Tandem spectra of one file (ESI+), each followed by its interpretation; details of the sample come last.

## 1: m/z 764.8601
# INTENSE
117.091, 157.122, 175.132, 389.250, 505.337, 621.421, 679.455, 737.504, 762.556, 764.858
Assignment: By mass alone: 157.122 C9H17O2+, 117.091 C6H13O2+. Formula: undetermined. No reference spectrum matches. RT 12.7 min.

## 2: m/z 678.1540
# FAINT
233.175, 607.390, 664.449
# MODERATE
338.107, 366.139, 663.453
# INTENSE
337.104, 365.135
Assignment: Tentative formulas, best first: C23H38NO18P2+, score 0.28. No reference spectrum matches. RT 12.8 min.

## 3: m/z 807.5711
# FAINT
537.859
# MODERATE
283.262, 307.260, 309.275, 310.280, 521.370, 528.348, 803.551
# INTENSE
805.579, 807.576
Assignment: Formula: undetermined. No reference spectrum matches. RT 11.7 min.

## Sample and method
Source: Homo sapiens
MS platform: maXis
Study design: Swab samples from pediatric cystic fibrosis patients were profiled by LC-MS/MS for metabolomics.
Method: maXis LC-MS/MS
Clinical group: pediatric cystic fibrosis
Dataset: Pediatric CF samples
